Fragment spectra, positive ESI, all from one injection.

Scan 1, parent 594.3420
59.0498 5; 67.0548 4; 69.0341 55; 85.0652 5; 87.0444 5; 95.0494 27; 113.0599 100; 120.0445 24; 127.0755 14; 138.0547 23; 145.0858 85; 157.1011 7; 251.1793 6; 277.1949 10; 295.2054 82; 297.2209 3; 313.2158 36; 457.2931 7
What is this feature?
Formula candidates: C35H48NO7+ 0.64; C28H53NO10P+ 0.14. Assuming C35H48NO7+: main product ions: 457.2931 C28H41O5+, 313.2158 C21H29O2+, 295.2054 C21H27O+, 277.1949 C21H25+, 251.1793 C19H23+, 157.1011 C12H13+, 145.0858 C7H13O3+, 138.0547 C7H8NO2+, 127.0755 C7H11O2+, 120.0445 C7H6NO+, 113.0599 C6H9O2+, 95.0494 C6H7O+, 87.0444 C4H7O2+, 85.0652 C5H9O+, 69.0341 C4H5O+, 67.0548 C5H7+, 59.0498 C3H7O+. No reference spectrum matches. RT 476 s.

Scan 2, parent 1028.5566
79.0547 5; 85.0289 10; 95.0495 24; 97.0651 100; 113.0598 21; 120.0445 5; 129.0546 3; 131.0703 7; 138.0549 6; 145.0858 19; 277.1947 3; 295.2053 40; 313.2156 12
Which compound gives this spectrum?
Ion formula probably C55H82NO17+. This ion alone may not settle the call. Confidence 0.90. RT 476 s.
Peak formulas, by exact mass: 79.0547 C6H7+; 85.0289 C4H5O2+; 95.0495 C6H7O+; 97.0651 C6H9O+; 113.0598 C6H9O2+; 120.0445 C7H6NO+; 131.0703 C6H11O3+; 138.0549 C7H8NO2+; 145.0858 C7H13O3+; 295.2053 C21H27O+; 313.2156 C21H29O2+

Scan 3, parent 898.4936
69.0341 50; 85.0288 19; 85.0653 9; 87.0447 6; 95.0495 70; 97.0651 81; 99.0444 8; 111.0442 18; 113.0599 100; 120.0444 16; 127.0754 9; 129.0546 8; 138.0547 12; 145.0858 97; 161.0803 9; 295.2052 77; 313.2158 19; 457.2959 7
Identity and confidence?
Ion formula probably C49H72NO14+. Confidence 0.76. RT 477 s.
Peak formulas, by exact mass: 69.0341 C4H5O+; 85.0288 C4H5O2+; 85.0653 C5H9O+; 87.0447 C4H7O2+; 95.0495 C6H7O+; 97.0651 C6H9O+; 99.0444 C5H7O2+; 111.0442 C6H7O2+; 113.0599 C6H9O2+; 120.0444 C7H6NO+; 127.0754 C7H11O2+; 129.0546 C6H9O3+; 138.0547 C7H8NO2+; 145.0858 C7H13O3+; 161.0803 C7H13O4+; 295.2052 C21H27O+; 313.2158 C21H29O2+; 457.2959 C28H41O5+

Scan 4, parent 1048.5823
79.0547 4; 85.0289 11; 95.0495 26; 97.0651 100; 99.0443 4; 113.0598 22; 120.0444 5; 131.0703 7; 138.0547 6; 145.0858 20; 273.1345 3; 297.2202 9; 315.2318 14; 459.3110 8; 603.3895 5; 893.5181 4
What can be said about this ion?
Ion formula probably C55H86NO18+. Class: Steroids and steroid derivatives. Confidence 0.59. RT 480 s.
Peak formulas, by exact mass: 79.0547 C6H7+; 85.0289 C4H5O2+; 95.0495 C6H7O+; 97.0651 C6H9O+; 113.0598 C6H9O2+; 131.0703 C6H11O3+; 145.0858 C7H13O3+; 297.2202 C21H29O+; 315.2318 C21H31O2+; 459.3110 C28H43O5+; 603.3895 C35H55O8+

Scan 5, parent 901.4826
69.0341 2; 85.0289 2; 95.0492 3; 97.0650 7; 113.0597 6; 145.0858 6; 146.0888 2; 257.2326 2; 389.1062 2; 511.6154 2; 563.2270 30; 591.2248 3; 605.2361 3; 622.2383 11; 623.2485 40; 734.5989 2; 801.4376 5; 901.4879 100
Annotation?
Fragments with one fitting formula: 97.0650 C6H9O+, 95.0492 C6H7O+, 85.0289 C4H5O2+, 69.0341 C4H5O+. No formula scored well. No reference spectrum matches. RT 481 s.

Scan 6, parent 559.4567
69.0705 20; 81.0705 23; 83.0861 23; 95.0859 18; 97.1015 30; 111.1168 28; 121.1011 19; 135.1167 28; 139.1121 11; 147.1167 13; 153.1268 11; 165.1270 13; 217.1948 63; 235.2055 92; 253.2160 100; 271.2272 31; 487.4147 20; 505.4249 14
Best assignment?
Ion formula probably C32H63O7+. Confidence 0.53. RT 483 s.
Candidates for C32H62O7 [M+H]+, with the chance of each: O=C(O)CCCCCCCCC(O)CCCCCCOC(=O)CCCCCCCCC(O)CCCCCCO: 0.07; O=C(O)CCCCCCCCC(CCCCCCO)OC(=O)CCCCCCCCC(O)CCCCCCO: 0.06; other: 0.87
Peak formulas, by exact mass: 69.0705 C5H9+; 81.0705 C6H9+; 83.0861 C6H11+; 95.0859 C7H11+; 97.1015 C7H13+; 111.1168 C8H15+; 121.1011 C9H13+; 135.1167 C10H15+; 139.1121 C9H15O+; 147.1167 C11H15+; 153.1268 C10H17O+; 165.1270 C11H17O+; 217.1948 C16H25+; 235.2055 C16H27O+; 253.2160 C16H29O2+; 271.2272 C16H31O3+; 487.4147 C32H55O3+ loss of H8O4; 505.4249 C32H57O4+ loss of 3 H2O

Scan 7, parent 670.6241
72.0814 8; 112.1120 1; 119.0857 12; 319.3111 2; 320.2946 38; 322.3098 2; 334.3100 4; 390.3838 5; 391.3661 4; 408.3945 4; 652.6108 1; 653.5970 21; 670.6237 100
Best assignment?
A weak lead: Cer 41:1;O4, C41H81NO5, [M+H]+. The selected precursor is its M+2 isotope peak. Confidence 0.60. RT 485 s.

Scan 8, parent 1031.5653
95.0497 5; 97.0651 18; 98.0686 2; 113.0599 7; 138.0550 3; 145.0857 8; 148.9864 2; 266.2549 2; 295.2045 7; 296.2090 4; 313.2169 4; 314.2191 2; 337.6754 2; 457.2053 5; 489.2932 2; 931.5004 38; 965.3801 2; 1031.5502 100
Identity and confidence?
Fragments with one fitting formula: 113.0599 C6H9O2+, 97.0651 C6H9O+, 95.0497 C6H7O+. No formula scored well. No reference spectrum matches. RT 498 s.

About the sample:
Sample origin: Stapelia
MS platform: Orbitrap Fusion
Sample: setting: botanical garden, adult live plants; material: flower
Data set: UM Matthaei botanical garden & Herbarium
